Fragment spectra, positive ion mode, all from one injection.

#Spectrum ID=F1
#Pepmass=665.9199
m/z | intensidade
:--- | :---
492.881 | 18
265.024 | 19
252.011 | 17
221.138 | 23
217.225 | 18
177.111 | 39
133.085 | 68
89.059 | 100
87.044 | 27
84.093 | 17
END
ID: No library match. No formula scored well. The spectrum may be mixed. Retention time: 7.8 min. Collision energy 35.

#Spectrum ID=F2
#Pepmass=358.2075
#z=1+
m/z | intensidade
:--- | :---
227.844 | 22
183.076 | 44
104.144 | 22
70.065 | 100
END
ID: Tentative composition C15H28N5O5+. A better scan would help confirm this. Retention time: 7.9 min. Collision energy 35.
Fragment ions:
70.065 C4H8N+
183.076 C8H11N2O3+

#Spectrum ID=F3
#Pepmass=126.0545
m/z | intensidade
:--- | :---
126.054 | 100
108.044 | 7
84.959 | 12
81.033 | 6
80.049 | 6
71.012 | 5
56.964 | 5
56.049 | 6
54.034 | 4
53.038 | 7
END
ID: Likely formula C6H7NO2 ([M+H]+, ion C6H8NO2+). Retention time: 7.9 min. Collision energy 35.
Fragment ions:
53.038 C4H5+
54.034 C3H4N+
56.049 C3H6N+
71.012 C3H3O2+
80.049 C5H6N+
81.033 C5H5O+
108.044 C6H6NO+
126.054 C6H8NO2+ precursor
Ranked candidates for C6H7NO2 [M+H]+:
2-methyl-4H-1,4-oxazepin-5-one, CC1=CNC(=O)C=CO1 0.05
5-hydroxy-2-methyl-3H-pyridin-4-one, CC1=NC=C(O)C(=O)C1 0.04
5-hydroxy-6-methyl-3H-pyridin-4-one, CC1=C(O)C(=O)CC=N1 0.03
not listed 0.88

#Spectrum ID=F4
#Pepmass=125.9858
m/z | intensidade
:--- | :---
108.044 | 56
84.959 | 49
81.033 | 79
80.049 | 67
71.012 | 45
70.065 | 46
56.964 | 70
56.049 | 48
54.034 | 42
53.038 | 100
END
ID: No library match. No formula scored well. The spectrum may be mixed. Retention time: 7.9 min. Collision energy 35.

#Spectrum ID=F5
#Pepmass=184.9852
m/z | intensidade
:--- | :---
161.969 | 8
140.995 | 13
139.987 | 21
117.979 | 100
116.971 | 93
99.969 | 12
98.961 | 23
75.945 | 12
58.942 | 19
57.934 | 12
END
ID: Likely inorganic or metal-containing ion. Retention time: 7.8 min. Collision energy 35.

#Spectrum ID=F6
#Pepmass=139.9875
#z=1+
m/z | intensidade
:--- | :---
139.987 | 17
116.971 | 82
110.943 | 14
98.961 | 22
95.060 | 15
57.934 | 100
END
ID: Likely inorganic or metal-containing ion. Retention time: 7.9 min. Collision energy 35.

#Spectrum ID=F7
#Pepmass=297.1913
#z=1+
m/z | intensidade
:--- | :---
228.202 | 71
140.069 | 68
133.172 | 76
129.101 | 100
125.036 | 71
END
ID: Composition C14H25N4O3+; not identified further. A better scan would help confirm this. Some main peaks are unassigned, so the spectrum may be mixed. The spectrum may be mixed. Retention time: 7.9 min. Collision energy 35.

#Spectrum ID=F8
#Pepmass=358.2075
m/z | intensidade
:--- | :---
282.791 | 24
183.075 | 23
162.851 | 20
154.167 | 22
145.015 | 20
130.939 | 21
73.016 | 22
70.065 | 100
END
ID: Tentative composition C15H28N5O5+. A better scan would help confirm this. Retention time: 7.9 min. Collision energy 35.
Fragment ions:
70.065 C4H8N+
183.075 C8H11N2O3+

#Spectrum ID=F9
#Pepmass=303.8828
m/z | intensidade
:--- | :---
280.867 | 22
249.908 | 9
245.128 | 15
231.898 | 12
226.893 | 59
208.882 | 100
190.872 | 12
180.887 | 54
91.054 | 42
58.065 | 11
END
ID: Likely inorganic or metal-containing ion. The spectrum may be mixed. Retention time: 7.8 min. Collision energy 35.

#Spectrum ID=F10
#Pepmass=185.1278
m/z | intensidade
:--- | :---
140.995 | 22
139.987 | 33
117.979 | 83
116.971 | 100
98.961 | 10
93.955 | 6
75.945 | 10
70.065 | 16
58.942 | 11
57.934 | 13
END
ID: Likely formula C9H16N2O2 ([M+H]+, ion C9H17N2O2+). Some main peaks are unassigned, so the spectrum may be mixed. The spectrum may be mixed. Retention time: 7.8 min. Collision energy 35.

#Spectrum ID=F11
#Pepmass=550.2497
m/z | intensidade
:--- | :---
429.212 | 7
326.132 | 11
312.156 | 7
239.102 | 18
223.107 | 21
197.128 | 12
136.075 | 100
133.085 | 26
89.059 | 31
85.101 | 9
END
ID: Likely formula C25H35N5O9 ([M+H]+, ion C25H36N5O9+). Class: Polypeptides. The spectrum may be mixed. Retention time: 7.8 min. Collision energy 35.
Fragment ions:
85.101 C6H13+
89.059 C4H9O2+
133.085 C6H13O3+
136.075 C8H10NO+
197.128 C10H17N2O2+
223.107 C11H15N2O3+
239.102 C11H15N2O4+

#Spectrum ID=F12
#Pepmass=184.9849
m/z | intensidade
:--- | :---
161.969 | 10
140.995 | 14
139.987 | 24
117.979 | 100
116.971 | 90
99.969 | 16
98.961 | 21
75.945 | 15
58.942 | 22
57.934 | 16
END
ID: Likely inorganic or metal-containing ion. Retention time: 7.9 min. Collision energy 35.

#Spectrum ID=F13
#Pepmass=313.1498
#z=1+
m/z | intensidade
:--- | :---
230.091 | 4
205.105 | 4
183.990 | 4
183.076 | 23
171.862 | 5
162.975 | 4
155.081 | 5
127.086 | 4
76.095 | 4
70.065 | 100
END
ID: Likely formula C13H20N4O5 ([M+H]+, ion C13H21N4O5+). Retention time: 7.9 min. Collision energy 35.
Fragment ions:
70.065 C4H8N+
127.086 C6H11N2O+
155.081 C7H11N2O2+
183.076 C8H11N2O3+

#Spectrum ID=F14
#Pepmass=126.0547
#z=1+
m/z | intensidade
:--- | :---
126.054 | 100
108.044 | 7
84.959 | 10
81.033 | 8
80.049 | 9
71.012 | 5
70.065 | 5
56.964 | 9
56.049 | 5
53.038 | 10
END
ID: Likely formula C6H7NO2 ([M+H]+, ion C6H8NO2+). Retention time: 7.8 min. Collision energy 35.
Fragment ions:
53.038 C4H5+
56.049 C3H6N+
70.065 C4H8N+
71.012 C3H3O2+
80.049 C5H6N+
81.033 C5H5O+
108.044 C6H6NO+
126.054 C6H8NO2+ precursor
Ranked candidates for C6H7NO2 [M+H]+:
7-methyl-4H-1,4-oxazepin-5-one, CC1=CC(=O)NC=CO1 0.09
2-methyl-4H-1,4-oxazepin-5-one, CC1=CNC(=O)C=CO1 0.06
Cc1occc(=O)c1N (in silico) 0.04
2-methyl-1,4-oxazepin-6-ol, CC1=CN=CC(O)=CO1 0.03
Cc1c(N)occc1=O (in silico) 0.03
not listed 0.75

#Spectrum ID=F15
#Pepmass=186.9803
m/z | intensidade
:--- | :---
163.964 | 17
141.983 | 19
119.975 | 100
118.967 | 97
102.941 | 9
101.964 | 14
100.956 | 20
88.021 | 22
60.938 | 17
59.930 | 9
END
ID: Likely inorganic or metal-containing ion. Retention time: 7.9 min. Collision energy 35.

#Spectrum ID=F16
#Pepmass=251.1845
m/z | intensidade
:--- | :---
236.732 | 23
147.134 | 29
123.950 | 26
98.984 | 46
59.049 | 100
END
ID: Tentative composition C12H27O5+. Some main peaks are unassigned, so the spectrum may be mixed. Retention time: 7.8 min. Collision energy 35.

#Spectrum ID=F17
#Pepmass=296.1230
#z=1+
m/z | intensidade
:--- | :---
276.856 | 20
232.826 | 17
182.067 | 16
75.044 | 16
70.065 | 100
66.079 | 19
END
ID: Tentative composition C13H18N3O5+. Retention time: 7.9 min. Collision energy 35.
Fragment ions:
70.065 C4H8N+
75.044 C3H7O2+

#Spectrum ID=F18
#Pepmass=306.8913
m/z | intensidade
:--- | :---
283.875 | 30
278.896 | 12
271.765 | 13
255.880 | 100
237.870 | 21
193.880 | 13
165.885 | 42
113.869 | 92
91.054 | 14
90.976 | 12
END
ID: Likely inorganic or metal-containing ion. Retention time: 7.8 min. Collision energy 35.

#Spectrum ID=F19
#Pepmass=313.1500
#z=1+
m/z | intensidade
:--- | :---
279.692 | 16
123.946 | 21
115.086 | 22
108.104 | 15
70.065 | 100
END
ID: Likely formula C13H20N4O5 ([M+H]+, ion C13H21N4O5+). A better scan would help confirm this. Retention time: 7.8 min. Collision energy 35.
Fragment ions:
70.065 C4H8N+
115.086 C5H11N2O+

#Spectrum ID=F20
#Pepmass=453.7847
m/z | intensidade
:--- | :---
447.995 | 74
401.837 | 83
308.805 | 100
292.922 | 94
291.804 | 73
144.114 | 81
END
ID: Likely inorganic or metal-containing ion. Retention time: 7.8 min. Collision energy 35.

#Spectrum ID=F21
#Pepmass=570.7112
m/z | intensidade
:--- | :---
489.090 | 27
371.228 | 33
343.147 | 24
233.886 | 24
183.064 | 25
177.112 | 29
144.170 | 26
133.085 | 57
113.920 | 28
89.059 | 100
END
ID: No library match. No formula scored well. Retention time: 7.8 min. Collision energy 35.

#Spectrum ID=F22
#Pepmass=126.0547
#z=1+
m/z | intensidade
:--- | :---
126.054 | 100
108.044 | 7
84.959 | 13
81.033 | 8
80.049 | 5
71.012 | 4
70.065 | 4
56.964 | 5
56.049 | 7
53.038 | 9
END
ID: Likely formula C6H7NO2 ([M+H]+, ion C6H8NO2+). Retention time: 7.8 min. Collision energy 35.
Fragment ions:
53.038 C4H5+
56.049 C3H6N+
70.065 C4H8N+
71.012 C3H3O2+
80.049 C5H6N+
81.033 C5H5O+
108.044 C6H6NO+
126.054 C6H8NO2+ precursor
Ranked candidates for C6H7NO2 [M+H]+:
7-methyl-4H-1,4-oxazepin-5-one, CC1=CC(=O)NC=CO1 0.09
2-methyl-4H-1,4-oxazepin-5-one, CC1=CNC(=O)C=CO1 0.06
Cc1occc(=O)c1N (in silico) 0.04
2-methyl-1,4-oxazepin-6-ol, CC1=CN=CC(O)=CO1 0.03
Cc1c(N)occc1=O (in silico) 0.03
not listed 0.75

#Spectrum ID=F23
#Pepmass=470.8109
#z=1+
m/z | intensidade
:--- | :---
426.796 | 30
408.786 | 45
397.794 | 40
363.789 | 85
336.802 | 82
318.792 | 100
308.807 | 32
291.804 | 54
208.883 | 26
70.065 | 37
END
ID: Likely inorganic or metal-containing ion. Retention time: 7.8 min. Collision energy 35.

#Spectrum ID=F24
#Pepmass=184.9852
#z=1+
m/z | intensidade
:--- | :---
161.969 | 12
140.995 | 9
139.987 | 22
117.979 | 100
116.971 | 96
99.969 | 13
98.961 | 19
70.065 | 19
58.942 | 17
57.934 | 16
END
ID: Likely inorganic or metal-containing ion. Retention time: 7.8 min. Collision energy 35.

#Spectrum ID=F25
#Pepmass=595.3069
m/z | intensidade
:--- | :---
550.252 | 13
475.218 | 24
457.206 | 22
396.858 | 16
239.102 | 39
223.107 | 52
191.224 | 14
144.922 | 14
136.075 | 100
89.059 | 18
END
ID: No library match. No formula scored well. Retention time: 7.8 min. Collision energy 35.

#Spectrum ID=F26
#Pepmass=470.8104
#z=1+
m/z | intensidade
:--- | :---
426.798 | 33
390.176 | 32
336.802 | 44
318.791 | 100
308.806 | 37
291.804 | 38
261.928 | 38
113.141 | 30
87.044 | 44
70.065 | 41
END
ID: Likely inorganic or metal-containing ion. Retention time: 7.9 min. Collision energy 35.

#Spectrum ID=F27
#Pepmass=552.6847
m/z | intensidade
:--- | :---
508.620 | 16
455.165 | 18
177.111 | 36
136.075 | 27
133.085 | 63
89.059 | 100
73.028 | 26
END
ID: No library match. No formula scored well. The spectrum may be mixed. Retention time: 7.8 min. Collision energy 35.

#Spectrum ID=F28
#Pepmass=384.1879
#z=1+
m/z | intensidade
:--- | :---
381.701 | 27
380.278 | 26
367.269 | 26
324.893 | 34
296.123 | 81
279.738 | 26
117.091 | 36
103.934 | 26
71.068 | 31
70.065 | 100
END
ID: Tentative composition C16H26N5O6+. A better scan would help confirm this. Some main peaks are unassigned, so the spectrum may be mixed. The spectrum may be mixed. Retention time: 7.8 min. Collision energy 35.

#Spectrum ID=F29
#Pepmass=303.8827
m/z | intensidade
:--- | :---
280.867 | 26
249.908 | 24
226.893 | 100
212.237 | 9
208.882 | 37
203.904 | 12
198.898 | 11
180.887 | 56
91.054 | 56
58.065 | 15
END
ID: Likely inorganic or metal-containing ion. Retention time: 7.9 min. Collision energy 35.

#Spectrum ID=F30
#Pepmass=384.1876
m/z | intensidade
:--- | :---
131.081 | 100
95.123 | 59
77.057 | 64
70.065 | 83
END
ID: Likely formula C16H25N5O6 ([M+H]+, ion C16H26N5O6+). A better scan would help confirm this. The spectrum may be mixed. Retention time: 7.9 min. Collision energy 35.
Fragment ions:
70.065 C4H8N+
131.081 C5H11N2O2+
Ranked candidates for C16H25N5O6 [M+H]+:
CC(NC(=O)C1CCCN1C(=O)CNC(=O)C1CC(O)CN1C=O)C(N)=O (in silico) 0.14
not listed 0.86

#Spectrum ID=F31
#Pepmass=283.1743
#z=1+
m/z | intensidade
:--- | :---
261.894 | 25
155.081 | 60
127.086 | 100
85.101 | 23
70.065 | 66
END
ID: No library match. No formula scored well. Retention time: 7.8 min. Collision energy 35.

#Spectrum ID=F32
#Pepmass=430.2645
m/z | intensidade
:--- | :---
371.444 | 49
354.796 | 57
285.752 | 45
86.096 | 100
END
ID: Tentative composition C19H36N5O6+. A better scan would help confirm this. Some main peaks are unassigned, so the spectrum may be mixed. Retention time: 7.9 min. Collision energy 35.

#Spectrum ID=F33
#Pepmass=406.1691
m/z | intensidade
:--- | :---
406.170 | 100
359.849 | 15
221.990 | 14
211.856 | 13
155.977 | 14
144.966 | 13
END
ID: Tentative composition C16H25N5NaO6+. This ion alone may not settle the call. Retention time: 7.8 min. Collision energy 35.

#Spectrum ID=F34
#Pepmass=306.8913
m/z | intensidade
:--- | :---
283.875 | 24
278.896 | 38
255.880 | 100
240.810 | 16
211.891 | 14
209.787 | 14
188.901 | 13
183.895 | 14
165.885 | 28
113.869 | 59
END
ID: Likely inorganic or metal-containing ion. Retention time: 7.8 min. Collision energy 35.

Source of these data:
Sample origin: Homo sapiens
Instrument: Obitrap ID-X Tribrid
Sample metadata: time: 790 days post-mortem; method: HILIC, positive ESI, metabolomics; decomposition stage: Skeletonised; material: tibial bone; clinical group: deceased body donor
Title: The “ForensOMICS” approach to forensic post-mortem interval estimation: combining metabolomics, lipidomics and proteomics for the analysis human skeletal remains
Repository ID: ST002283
